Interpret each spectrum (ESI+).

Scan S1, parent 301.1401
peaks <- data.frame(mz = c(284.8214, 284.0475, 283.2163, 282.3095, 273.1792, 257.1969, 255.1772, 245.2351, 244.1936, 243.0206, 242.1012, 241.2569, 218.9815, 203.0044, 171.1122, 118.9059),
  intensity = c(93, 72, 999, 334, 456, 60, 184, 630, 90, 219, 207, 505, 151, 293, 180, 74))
Tentative composition C16H22NaO4+. This scan alone may not settle the call. Observed at 26.9 min.

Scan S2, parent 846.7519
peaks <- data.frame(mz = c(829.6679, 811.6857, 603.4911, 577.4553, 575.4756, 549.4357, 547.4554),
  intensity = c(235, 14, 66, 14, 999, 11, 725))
Composition C53H100NO6+; not identified further. This scan alone may not settle the call. Much of the strong signal is not assigned to this ion. Observed at 27.0 min.

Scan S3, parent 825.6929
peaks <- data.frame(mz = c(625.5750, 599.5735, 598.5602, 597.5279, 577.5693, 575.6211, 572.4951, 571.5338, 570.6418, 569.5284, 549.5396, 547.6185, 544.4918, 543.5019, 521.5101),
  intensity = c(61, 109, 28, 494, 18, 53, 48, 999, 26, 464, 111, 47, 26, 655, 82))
Composition C51H94NaO6+; not identified further. This scan alone may not settle the call. Observed at 27.0 min.

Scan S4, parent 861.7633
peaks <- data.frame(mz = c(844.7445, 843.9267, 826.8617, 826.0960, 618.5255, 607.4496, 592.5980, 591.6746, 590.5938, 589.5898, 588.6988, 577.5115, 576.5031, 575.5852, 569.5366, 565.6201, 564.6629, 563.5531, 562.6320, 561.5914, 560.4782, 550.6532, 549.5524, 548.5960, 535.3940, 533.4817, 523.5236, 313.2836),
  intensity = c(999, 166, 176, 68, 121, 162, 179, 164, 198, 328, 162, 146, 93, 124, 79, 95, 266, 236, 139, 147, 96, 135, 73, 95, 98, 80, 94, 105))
Tentative composition C53H101N2O6+. Another ion of the same compound would help confirm this. Observed at 27.0 min.

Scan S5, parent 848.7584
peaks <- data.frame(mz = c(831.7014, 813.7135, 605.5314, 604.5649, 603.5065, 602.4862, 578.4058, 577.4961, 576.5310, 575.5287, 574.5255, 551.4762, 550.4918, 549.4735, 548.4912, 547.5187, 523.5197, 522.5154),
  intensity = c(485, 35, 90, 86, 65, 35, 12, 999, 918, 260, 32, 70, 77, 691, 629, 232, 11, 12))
Tentative composition C53H100NO6+. What was isolated is the M+2 isotope of that ion. Observed at 27.0 min.

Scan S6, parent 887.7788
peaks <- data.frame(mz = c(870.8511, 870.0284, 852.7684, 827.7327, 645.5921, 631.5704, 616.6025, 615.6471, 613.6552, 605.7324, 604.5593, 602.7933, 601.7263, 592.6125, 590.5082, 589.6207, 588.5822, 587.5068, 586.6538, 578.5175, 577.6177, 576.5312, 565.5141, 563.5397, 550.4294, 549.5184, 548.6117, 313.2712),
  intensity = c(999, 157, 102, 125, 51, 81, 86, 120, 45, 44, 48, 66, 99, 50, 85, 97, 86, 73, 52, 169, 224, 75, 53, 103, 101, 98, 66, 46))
Composition C55H103N2O6+; not identified further. Another ion of the same compound would help confirm this. Observed at 27.0 min.

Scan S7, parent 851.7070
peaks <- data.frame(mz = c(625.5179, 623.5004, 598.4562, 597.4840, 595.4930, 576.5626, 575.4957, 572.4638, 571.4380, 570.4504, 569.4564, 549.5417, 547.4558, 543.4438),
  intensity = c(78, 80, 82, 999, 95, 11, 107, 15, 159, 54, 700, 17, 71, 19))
Composition C53H96NaO6+; not identified further. Observed at 27.1 min.
Peak formulas, by exact mass: 623.5004 C39H68NaO4+ | 597.4840 C37H66NaO4+ | 595.4930 C36H67O6+ | 569.4564 C37H61O4+

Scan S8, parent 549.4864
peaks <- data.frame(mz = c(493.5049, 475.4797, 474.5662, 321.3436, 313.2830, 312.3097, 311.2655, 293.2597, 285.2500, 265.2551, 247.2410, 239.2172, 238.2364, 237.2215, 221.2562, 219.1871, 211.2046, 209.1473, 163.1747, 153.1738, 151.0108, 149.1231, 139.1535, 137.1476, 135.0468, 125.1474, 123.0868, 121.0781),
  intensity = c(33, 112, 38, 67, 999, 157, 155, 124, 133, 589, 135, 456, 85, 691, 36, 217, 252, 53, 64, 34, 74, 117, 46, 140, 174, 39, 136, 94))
Tentative composition C35H65O4+. Observed at 27.1 min.

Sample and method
Species: Homo sapiens
Instrument: LTQ Orbitrap Velos
Material: cultured cells (lipid extract)
Strain: Huh7 cell line
Method: positive ion mode lipidomics, LC-MS/MS
Time: 24 h post infection
Treatment: mock infection
Study: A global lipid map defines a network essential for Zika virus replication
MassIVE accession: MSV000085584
